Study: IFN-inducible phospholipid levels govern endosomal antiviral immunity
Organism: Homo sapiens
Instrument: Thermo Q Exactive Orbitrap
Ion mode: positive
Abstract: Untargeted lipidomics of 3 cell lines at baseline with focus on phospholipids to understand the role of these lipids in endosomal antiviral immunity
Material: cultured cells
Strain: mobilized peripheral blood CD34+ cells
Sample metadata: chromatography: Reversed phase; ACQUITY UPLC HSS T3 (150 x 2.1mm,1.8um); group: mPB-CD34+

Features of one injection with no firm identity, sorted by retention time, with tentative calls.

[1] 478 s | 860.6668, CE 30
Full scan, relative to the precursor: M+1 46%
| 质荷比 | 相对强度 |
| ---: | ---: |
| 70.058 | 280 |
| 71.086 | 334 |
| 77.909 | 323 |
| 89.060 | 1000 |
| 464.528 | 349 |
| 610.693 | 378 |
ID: [M+NH4]+ of C44H90O14; a weak lead is CCCCCCCCCCCCCCCCCCOCCOCCOCCOCCOCCOCCOCCOCCOCCOCCOCCOCCOCCO or something close to it. This scan alone may not settle the call.
Chance of each structure for C44H90O14 [M+NH4]+: CCCCCCCCCCCCCCCCCCOCCOCCOCCOCCOCCOCCOCCOCCOCCOCCOCCOCCOCCO (0.62); something else (0.38)
Annotated peaks: 71.086 C5H11+; 89.060 C4H9O2+

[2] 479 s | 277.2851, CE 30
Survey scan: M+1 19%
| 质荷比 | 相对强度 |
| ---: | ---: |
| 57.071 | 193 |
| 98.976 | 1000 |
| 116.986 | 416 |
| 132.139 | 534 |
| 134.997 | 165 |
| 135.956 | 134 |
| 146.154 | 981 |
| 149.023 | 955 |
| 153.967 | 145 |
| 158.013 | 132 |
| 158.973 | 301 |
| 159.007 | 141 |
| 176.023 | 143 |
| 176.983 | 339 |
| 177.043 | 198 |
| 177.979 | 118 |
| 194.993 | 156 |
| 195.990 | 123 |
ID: By mass alone: 146.154 C8H20NO+, 132.139 C7H18NO+. Formula: undetermined. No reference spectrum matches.

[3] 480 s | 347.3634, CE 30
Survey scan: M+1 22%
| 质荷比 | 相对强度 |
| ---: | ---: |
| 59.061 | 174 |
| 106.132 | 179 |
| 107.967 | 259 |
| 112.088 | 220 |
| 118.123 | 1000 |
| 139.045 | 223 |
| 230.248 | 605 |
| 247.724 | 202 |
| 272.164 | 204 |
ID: By mass alone: 118.123 C6H16NO+, 112.088 C5H10N3+. Formula: undetermined. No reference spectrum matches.
